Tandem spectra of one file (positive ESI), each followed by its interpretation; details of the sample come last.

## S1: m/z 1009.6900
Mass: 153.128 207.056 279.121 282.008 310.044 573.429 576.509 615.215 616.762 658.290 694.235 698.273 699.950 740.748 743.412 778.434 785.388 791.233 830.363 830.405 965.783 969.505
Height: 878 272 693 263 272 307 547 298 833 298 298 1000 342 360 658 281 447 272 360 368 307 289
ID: Fragments with one fitting formula: 153.128 C10H17O+. Eluted at 315 s.

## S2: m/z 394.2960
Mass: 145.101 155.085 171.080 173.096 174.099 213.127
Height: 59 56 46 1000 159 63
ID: Candidate ion formulas, none certain: C23H40NO4+, score 0.75. If C23H40NO4+: fragment formulas: 173.096 C12H13O+, 171.080 C12H11O+, 155.085 C12H11+, 145.101 C11H13+. Eluted at 322 s.

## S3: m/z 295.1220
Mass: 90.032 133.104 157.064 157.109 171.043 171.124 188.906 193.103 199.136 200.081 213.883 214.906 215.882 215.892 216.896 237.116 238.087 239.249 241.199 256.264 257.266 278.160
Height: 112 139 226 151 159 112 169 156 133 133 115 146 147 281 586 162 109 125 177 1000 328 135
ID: Fragments with one fitting formula: 171.124 C7H15N4O+, 157.109 C6H13N4O+. Eluted at 312 s.

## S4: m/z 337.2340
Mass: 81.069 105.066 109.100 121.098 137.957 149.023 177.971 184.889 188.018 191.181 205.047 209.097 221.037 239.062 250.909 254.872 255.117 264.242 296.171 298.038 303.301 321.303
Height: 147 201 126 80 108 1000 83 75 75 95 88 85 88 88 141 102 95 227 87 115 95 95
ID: Fragments with one fitting formula: 105.066 C3H9N2O2+. Eluted at 312 s.

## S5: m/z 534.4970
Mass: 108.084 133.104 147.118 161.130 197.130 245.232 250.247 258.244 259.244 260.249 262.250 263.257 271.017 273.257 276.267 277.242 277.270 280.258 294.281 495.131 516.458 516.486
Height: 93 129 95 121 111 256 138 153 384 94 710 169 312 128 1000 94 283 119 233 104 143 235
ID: Neutral losses: H2O to 516.486. Fragments with one fitting formula: 147.118 C11H15+. Eluted at 319 s.

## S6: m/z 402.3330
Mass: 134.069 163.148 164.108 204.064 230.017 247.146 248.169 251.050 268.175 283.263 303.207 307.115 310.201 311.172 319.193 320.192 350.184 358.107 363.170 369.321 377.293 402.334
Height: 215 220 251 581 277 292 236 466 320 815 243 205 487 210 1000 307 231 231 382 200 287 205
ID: Fragments with one fitting formula: 164.108 C10H14NO+, 163.148 C12H19+. Eluted at 332 s.

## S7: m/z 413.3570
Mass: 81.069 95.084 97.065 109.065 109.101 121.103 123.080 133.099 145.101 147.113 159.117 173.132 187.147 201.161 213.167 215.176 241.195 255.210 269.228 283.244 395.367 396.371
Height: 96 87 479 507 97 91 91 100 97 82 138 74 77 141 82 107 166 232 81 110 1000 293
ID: Fragments with one fitting formula: 159.117 C12H15+, 147.113 C6H15N2O2+, 109.101 C8H13+, 109.065 C7H9O+, 97.065 C6H9O+. Eluted at 326 s.

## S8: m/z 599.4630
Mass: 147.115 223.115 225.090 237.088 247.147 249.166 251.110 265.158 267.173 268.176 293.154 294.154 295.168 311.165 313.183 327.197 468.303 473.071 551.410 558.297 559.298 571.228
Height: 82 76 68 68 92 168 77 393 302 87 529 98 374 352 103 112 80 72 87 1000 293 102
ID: Unknown. Eluted at 329 s.

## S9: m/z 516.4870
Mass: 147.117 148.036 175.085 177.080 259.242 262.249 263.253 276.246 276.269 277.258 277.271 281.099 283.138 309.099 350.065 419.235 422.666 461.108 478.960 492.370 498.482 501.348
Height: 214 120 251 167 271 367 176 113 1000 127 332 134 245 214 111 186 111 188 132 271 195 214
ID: Fragments with one fitting formula: 147.117 C11H15+. Eluted at 307 s.

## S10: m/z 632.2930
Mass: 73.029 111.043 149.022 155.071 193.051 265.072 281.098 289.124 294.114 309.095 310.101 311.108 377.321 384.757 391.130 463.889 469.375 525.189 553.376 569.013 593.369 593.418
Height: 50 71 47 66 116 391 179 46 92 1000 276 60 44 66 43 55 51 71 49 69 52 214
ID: Ion formula probably C29H46NO14+. Eluted at 308 s.

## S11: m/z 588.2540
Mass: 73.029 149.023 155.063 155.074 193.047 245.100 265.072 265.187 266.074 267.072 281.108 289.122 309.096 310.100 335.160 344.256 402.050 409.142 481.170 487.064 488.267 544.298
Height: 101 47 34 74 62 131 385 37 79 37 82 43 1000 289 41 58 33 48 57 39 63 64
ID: Candidate ion formulas, none certain: C22H43N3O13P+, score 0.17. Fragments with one fitting formula: 73.029 C3H5O2+. Eluted at 308 s.

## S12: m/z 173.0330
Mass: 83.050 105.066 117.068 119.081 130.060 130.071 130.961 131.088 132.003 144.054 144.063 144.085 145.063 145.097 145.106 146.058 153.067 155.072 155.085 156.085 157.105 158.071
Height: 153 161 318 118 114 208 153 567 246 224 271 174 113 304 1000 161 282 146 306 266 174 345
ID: Fragments with one fitting formula: 105.066 C3H9N2O2+. Eluted at 328 s.

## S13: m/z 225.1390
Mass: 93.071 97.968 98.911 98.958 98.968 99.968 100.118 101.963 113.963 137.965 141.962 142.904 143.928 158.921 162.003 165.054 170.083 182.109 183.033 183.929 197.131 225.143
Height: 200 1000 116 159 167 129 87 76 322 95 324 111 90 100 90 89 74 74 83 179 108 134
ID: Likely inorganic or metal-containing ion. A better scan would help confirm this. Eluted at 303 s.

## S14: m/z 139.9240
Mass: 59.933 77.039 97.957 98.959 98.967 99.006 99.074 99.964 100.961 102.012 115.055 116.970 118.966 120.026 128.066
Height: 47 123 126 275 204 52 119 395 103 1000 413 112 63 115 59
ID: No confident match or formula. Eluted at 322 s.

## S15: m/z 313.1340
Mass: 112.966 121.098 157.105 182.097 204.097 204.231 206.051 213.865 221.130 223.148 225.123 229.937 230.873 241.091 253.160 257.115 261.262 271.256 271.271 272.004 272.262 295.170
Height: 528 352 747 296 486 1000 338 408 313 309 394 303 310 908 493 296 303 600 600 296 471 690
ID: Fragments with one fitting formula: 121.098 C4H13N2O2+. Eluted at 330 s.

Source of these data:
MS platform: Xevo TQ MS
Run type: blank
Study: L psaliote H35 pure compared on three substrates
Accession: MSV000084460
